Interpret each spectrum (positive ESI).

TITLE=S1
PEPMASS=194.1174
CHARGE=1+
	58.0659;19 C3H8N+
	107.0494;5 C7H7O+
	135.0442;62 C8H7O2+
	136.0481;4
	194.1177;100 precursor
END
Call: Tentatively (4-carboxyphenyl)methyl-trimethylazanium, C[N+](C)(C)Cc1ccc(C(=O)O)cc1 or a related isomer (C11H16NO2, [M]+). Retention 13.9 min.
Structure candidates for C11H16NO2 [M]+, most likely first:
(4-carboxyphenyl)methyl-trimethylazanium, C[N+](C)(C)Cc1ccc(C(=O)O)cc1 35%
(3-carboxyphenyl)methyl-trimethylazanium, C[N+](C)(C)Cc1cccc(C(=O)O)c1 6%
none of these 59%

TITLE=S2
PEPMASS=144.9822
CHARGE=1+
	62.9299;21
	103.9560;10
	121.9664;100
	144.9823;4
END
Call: Reads as inorganic or metal-containing ion. Retention 13.9 min.

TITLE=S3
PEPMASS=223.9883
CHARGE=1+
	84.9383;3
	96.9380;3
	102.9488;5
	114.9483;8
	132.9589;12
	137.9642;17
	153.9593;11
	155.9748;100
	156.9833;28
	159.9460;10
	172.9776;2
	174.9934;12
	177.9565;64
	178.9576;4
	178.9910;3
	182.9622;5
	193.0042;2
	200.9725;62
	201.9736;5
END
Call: Reads as inorganic or metal-containing ion. Retention 13.9 min.

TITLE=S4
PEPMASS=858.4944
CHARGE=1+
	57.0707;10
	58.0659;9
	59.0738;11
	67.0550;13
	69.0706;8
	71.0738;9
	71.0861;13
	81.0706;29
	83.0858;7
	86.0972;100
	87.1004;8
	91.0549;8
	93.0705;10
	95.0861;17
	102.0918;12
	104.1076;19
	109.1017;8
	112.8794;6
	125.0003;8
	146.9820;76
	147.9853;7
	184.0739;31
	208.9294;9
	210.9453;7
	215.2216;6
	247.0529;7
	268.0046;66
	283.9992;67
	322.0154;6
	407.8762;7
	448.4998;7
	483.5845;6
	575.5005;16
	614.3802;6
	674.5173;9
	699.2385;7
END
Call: Small ions: 109.1017 C8H13+, 104.1076 C5H14NO+, 102.0918 C5H12NO+, 95.0861 C7H11+, 93.0705 C7H9+, 91.0549 C7H7+, 86.0972 C5H12N+, 83.0858 C6H11+, 81.0706 C6H9+, 71.0861 C5H11+, 69.0706 C5H9+, 67.0550 C5H7+, 58.0659 C3H8N+, 57.0707 C4H9+. Often a marker: 104.1076 (choline); isomers are possible. Retention 13.9 min.

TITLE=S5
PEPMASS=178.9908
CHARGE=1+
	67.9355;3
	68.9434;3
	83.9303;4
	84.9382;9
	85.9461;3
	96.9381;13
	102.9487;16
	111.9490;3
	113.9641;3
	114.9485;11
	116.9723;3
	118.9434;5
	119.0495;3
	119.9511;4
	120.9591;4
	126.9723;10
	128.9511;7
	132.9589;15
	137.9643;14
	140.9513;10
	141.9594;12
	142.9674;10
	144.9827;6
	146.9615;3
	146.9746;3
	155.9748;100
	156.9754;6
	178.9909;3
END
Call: Reads as inorganic or metal-containing ion. Retention 13.9 min.

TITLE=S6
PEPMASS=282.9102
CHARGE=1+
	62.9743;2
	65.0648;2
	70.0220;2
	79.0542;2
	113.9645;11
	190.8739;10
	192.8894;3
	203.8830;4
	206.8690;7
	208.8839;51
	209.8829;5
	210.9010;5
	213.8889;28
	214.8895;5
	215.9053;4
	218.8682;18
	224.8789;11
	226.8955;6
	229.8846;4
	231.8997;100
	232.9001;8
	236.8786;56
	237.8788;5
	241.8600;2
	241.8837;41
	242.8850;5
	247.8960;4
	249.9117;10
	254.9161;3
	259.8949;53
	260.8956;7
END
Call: Reads as inorganic or metal-containing ion. Retention 13.9 min.

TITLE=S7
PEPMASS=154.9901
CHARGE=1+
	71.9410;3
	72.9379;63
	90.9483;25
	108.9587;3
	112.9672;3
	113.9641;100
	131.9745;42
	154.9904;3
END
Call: Reads as inorganic or metal-containing ion. Retention 13.9 min.

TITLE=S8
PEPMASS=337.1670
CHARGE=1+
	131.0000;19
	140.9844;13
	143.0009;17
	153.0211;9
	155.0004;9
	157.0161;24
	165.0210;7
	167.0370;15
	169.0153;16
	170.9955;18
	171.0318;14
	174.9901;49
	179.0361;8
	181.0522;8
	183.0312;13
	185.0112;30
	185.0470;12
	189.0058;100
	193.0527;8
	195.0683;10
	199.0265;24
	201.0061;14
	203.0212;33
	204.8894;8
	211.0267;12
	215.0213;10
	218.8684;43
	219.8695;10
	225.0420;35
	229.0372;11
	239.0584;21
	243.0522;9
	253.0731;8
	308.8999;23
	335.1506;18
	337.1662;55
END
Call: Reads as metal adduct ion. A better scan would help confirm this. Retention 13.9 min.

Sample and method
Mass spectrometer: Q Exactive
This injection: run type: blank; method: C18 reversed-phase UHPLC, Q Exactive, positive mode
Dataset: Lab Serum Samples - No Phree Kit 020520
